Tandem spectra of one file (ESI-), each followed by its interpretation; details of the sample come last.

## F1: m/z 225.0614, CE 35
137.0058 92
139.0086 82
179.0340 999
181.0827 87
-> Ion formula probably C7H13O8-. This scan alone may not settle the call. Much of the strong signal is not assigned to this ion. Eluted at 1103 s.

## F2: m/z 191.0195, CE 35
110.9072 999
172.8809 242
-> The ion is C6H7O7-. This scan alone may not settle the call. Much of the strong signal is not assigned to this ion. Eluted at 1100 s.

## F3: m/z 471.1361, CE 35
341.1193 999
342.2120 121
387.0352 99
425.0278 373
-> Ion formula probably C17H27O15-. This ion alone may not settle the call. Much of the strong signal is not assigned to this ion. Eluted at 1107 s.

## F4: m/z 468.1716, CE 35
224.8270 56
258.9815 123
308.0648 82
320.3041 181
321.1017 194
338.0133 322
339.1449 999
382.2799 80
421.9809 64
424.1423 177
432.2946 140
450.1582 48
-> No confident match or formula. Eluted at 1107 s.

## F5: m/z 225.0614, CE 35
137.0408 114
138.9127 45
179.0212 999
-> The ion is C7H13O8-. This scan alone may not settle the call. Eluted at 1100 s.

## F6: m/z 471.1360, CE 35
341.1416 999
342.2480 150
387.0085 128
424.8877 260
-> Ion formula probably C17H27O15-. This ion alone may not settle the call. Much of the strong signal is not assigned to this ion. Eluted at 1104 s.

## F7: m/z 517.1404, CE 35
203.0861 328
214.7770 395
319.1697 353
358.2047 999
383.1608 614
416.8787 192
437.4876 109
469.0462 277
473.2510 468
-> Ion formula probably C18H29O17-. This scan alone may not settle the call. Much of the strong signal is not assigned to this ion. Eluted at 1105 s.

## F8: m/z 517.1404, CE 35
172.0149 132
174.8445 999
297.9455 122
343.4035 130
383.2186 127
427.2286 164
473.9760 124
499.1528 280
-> Ion formula probably C18H29O17-. This scan alone may not settle the call. Much of the strong signal is not assigned to this ion. Eluted at 1102 s.

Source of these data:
Listed for the study as a whole: Petroselinum crispum, blank sample
Acquired on: LTQ-FT (Thermo Fisher Scientific)
Sample metadata: cultivar: Paramount; treatment: cultivation shelf grown, 34S labeled; organism: Petroselinum crispum; tissue: root
Title: LC-MS analysis of parsley
